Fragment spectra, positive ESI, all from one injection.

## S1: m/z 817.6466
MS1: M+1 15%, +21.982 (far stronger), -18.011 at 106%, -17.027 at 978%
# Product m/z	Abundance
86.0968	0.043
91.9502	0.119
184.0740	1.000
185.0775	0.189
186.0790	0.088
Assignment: Ion formula probably C45H90N2O8P+. Eluted at 770 s. Collision energy 27.5.
Annotated peaks: 86.0968: C5H12N+ | 184.0740: C5H15NO4P+

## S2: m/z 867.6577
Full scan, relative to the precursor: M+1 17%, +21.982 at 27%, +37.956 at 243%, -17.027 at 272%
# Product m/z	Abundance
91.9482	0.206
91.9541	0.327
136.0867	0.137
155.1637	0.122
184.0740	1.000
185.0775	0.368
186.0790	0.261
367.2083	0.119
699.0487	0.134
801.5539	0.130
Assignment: Ion formula probably C49H92N2O8P+. Eluted at 793 s. Collision energy 27.5.

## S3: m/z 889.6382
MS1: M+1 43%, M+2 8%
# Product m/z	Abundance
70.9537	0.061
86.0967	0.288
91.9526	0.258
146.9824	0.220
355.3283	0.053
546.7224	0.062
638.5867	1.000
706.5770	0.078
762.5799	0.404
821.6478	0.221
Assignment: Fragments with one fitting formula: 86.0967 C5H12N+. Often a marker: 86.0967 (leucine or isoleucine immonium); isomers are possible. No formula scored well. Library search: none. Eluted at 874 s. Collision energy 27.5.

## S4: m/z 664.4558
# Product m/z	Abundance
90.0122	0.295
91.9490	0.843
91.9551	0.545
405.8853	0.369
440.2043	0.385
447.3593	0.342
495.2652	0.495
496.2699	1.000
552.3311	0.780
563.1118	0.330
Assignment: The ion is C42H64O4P+. The selected precursor is its M+1 isotope peak. Eluted at 892 s. Collision energy 27.5.

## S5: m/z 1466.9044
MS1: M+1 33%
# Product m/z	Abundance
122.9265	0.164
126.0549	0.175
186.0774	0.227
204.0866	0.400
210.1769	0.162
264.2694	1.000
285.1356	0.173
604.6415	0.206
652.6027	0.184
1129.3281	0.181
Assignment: Ion formula probably C73H132N3O26+. This scan alone may not settle the call. Estimated probability 0.70. Eluted at 895 s. Collision energy 27.5.
Chance of each structure for C73H131N3O26 [M+H]+: GM2 d18:1/24:1, CCCCCCCCC=CCCCCCCCCCCCCCC(=O)NC(COC1OC(CO)C(OC2OC(CO)C(OC3OC(CO)C(O)C(O)C3NC(C)=O)C(OC3(C(=O)O)CC(O)C(NC(C)=O)C(C(O)C(O)CO)O3)C2O)C(O)C1O)C(O)C=CCCCCCCCCCCCCC: 0.24 | CCCCCCCCC=CCCCCCCCCCCCCCC(=O)NC(COC1OC(CO)C(OC2OC(CO)C(OC3OC(COC4(C(=O)O)CC(O)C(NC(C)=O)C(C(O)C(O)CO)O4)C(O)C(O)C3NC(C)=O)C(O)C2O)C(O)C1O)C(O)C=CCCCCCCCCCCCCC: 0.03 | not listed: 0.73
Annotated peaks: 126.0549: C6H8NO2+ | 186.0774: C8H12NO4+ | 204.0866: C8H14NO5+ | 264.2694: C18H34N+ | 285.1356: C14H21O6+

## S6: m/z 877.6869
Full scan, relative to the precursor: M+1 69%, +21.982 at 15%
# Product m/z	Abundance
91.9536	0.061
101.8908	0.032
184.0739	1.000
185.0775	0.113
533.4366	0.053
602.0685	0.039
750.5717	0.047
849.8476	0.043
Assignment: Probably PC O-44:6, C52H94NO7P, as [M+H]+. The selected precursor is its M+1 isotope peak. Estimated probability 0.85. Eluted at 963 s. Collision energy 27.5.

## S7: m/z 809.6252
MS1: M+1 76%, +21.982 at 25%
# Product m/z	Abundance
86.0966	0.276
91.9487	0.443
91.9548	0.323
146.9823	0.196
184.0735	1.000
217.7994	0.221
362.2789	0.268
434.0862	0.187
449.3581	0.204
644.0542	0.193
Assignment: Ion formula probably C47H87NO7P+. The selected precursor is its M+1 isotope peak. Eluted at 992 s. Collision energy 27.5.

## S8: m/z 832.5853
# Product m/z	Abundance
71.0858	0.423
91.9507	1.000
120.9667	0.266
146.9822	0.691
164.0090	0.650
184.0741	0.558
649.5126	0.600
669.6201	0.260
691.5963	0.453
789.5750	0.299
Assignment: Ion formula probably C48H83NO8P+. The spectrum may be mixed. Eluted at 1003 s. Collision energy 27.5.

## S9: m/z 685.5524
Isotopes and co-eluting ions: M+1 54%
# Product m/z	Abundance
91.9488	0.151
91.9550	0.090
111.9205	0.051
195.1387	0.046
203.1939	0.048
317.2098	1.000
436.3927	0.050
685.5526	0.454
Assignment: Ranked ion formulas (unconfirmed): C40H78O6P+ (64% of fragment height). The first would be C40H77O6P as [M+H]+. Assuming C40H78O6P+: peaks explained: 317.2098 C20H29O3+, 195.1387 C12H19O2+. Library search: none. Eluted at 1120 s. Collision energy 27.5.

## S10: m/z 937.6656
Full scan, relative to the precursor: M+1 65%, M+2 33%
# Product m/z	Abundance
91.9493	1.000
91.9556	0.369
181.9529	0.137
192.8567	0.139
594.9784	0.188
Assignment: Ion formula probably C59H94KO6+. This ion alone may not settle the call. Some main peaks are unassigned, so the spectrum may be mixed. Eluted at 1135 s. Collision energy 27.5.

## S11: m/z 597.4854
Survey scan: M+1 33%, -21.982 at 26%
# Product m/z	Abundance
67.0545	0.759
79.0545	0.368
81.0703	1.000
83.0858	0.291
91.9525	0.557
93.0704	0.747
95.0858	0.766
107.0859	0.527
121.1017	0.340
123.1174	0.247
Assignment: Fragments with one fitting formula: 123.1174 C9H15+, 121.1017 C9H13+, 107.0859 C8H11+, 95.0858 C7H11+, 93.0704 C7H9+, 83.0858 C6H11+, 81.0703 C6H9+, 79.0545 C6H7+, 67.0545 C5H7+. Ranked ion formulas (unconfirmed): C39H65O4+ (84% of fragment height); C37H66NaO4+ (87% of fragment height). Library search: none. Eluted at 1146 s. Collision energy 27.5.

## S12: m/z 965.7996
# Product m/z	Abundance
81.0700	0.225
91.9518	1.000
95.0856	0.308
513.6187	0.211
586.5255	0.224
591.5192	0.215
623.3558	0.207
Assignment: Fragments with one fitting formula: 95.0856 C7H11+, 81.0700 C6H9+. No formula scored well. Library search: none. The spectrum may be mixed. Eluted at 1163 s. Collision energy 27.5.

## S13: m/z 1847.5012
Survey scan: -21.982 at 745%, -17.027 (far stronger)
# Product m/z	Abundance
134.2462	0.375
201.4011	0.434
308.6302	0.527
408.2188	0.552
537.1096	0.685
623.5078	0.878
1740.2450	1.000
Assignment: Ion formula probably C120H200NO12+. This ion alone may not settle the call. Some main peaks are unassigned, so the spectrum may be mixed. Eluted at 1182 s. Collision energy 27.5.

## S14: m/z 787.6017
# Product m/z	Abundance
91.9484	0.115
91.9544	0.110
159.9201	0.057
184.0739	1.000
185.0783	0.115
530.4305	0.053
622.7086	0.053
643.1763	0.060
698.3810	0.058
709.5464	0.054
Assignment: Ion formula probably C44H85NO8P+. The selected precursor is its M+1 isotope peak. Estimated probability 0.84. Eluted at 1184 s. Collision energy 27.5.

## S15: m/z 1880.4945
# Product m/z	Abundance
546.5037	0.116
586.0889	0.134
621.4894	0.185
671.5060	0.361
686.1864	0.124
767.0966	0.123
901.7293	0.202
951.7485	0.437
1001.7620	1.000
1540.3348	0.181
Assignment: Ion formula probably C122H200NaO12+. This ion alone may not settle the call. Some main peaks are unassigned, so the spectrum may be mixed. Eluted at 1193 s. Collision energy 27.5.

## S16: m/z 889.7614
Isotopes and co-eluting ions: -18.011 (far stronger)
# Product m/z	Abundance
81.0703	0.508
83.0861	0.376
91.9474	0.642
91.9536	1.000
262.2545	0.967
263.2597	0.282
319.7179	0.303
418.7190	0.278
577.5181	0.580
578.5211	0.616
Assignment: Fragments with one fitting formula: 83.0861 C6H11+, 81.0703 C6H9+. No formula scored well. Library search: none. Eluted at 1201 s. Collision energy 27.5.

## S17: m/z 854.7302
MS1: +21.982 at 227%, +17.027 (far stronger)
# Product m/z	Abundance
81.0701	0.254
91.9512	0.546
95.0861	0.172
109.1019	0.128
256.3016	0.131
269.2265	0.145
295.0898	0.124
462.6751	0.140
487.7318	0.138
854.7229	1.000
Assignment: Ion formula probably C55H97O6+. The selected precursor is its M+1 isotope peak. Eluted at 1214 s. Collision energy 27.5.

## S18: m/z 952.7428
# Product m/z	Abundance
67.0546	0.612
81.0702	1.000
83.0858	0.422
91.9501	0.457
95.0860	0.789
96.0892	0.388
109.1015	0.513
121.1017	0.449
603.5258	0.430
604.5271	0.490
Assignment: Fragments with one fitting formula: 121.1017 C9H13+, 109.1015 C8H13+, 95.0860 C7H11+, 83.0858 C6H11+, 81.0702 C6H9+, 67.0546 C5H7+. No formula scored well. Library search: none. The spectrum may be mixed. Eluted at 1219 s. Collision energy 27.5.

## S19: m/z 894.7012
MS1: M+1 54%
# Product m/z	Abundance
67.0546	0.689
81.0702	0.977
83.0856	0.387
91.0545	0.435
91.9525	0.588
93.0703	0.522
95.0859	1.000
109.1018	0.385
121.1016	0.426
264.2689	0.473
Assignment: Fragments with one fitting formula: 121.1016 C9H13+, 109.1018 C8H13+, 95.0859 C7H11+, 93.0703 C7H9+, 91.0545 C7H7+, 83.0856 C6H11+, 81.0702 C6H9+, 67.0546 C5H7+. Often a marker: 91.0545 (benzyl or tropylium); isomers are possible. No formula scored well. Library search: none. Eluted at 1234 s. Collision energy 27.5.

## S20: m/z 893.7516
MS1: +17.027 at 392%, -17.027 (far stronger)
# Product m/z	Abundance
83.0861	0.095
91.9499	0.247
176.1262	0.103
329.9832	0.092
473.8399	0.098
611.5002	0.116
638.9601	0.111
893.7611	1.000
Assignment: Ion formula probably C56H102NaO6+. This ion alone may not settle the call. Eluted at 1263 s. Collision energy 27.5.

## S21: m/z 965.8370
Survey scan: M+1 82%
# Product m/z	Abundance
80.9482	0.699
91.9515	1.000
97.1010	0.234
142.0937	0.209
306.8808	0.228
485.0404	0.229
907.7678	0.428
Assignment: Ion formula probably C62H110NO6+. The selected precursor is its M+1 isotope peak. Eluted at 1264 s. Collision energy 27.5.

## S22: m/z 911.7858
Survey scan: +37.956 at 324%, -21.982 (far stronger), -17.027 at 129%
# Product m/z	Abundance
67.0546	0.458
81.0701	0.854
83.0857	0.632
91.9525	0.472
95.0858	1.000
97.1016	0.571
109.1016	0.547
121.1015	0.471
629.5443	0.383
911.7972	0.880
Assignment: Fragments with one fitting formula: 121.1015 C9H13+, 109.1016 C8H13+, 97.1016 C7H13+, 95.0858 C7H11+, 83.0857 C6H11+, 81.0701 C6H9+, 67.0546 C5H7+. No formula scored well. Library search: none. Eluted at 1264 s. Collision energy 27.5.

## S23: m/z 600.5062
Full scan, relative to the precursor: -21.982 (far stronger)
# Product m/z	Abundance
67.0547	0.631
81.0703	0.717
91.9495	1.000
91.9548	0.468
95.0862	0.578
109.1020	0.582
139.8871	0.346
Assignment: Ion formula probably C39H67O4+. Likely class: Glycerolipids. The selected precursor is its M+1 isotope peak. Estimated probability 0.69. Eluted at 1266 s. Collision energy 27.5.

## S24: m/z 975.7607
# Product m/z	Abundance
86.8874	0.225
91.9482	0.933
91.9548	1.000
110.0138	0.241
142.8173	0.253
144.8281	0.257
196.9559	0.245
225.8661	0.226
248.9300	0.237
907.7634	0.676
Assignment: No formula scored well. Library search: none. Eluted at 1272 s. Collision energy 27.5.

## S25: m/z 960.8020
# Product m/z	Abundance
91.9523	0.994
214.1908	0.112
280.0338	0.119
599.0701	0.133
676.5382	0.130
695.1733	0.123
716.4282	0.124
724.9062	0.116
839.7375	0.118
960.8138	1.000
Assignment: Ion formula probably C61H108NaO6+. The selected precursor is its M+1 isotope peak. Eluted at 1274 s. Collision energy 27.5.

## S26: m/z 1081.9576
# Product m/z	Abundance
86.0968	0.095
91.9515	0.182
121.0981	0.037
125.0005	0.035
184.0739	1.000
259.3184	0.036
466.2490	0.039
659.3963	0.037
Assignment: Ion formula probably C65H130N2O7P+. Estimated probability 0.71. Eluted at 1296 s. Collision energy 27.5.
Annotated peaks: 86.0968: C5H12N+ | 184.0739: C5H15NO4P+

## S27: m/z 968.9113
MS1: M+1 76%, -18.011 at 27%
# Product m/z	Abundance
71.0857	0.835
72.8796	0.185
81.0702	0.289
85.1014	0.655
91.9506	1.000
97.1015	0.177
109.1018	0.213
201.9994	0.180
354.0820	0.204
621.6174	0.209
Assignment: Fragments with one fitting formula: 109.1018 C8H13+, 97.1015 C7H13+, 85.1014 C6H13+, 81.0702 C6H9+, 71.0857 C5H11+. No formula scored well. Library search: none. Eluted at 1333 s. Collision energy 27.5.

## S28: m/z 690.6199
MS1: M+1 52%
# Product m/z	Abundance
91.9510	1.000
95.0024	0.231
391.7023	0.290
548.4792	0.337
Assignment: Ion formula probably C47H80NO2+. This ion alone may not settle the call. Some main peaks are unassigned, so the spectrum may be mixed. Eluted at 1483 s. Collision energy 27.5.

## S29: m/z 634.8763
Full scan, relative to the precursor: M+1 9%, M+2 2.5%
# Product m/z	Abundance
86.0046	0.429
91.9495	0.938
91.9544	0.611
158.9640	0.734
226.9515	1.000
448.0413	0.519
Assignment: Reads as inorganic or metal-containing ion. Estimated probability 0.80. Eluted at 1742 s. Collision energy 27.5.

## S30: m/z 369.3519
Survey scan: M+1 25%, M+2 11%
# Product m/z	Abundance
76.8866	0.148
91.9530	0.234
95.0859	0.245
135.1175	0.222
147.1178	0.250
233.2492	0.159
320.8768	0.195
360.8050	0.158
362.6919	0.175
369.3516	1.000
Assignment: Ion formula probably C27H45+. The call may need more than this one scan. Eluted at 1780 s. Collision energy 27.5.

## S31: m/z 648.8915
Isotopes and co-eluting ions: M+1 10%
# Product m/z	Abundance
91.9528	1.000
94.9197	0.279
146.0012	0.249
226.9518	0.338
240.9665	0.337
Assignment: Reads as inorganic or metal-containing ion. Estimated probability 0.65. Eluted at 2014 s. Collision energy 27.5.

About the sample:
Sample origin: Mus musculus
Mass spectrometer: Thermo Q Exactive Orbitrap
Sample: material: blood plasma; treatment: vehicle; medium: high-fat diet; diet: HFD; chromatography: Reversed phase; Thermo Acclaim C30 (150 x 2.1mm,3um); sample source: Plasma
Data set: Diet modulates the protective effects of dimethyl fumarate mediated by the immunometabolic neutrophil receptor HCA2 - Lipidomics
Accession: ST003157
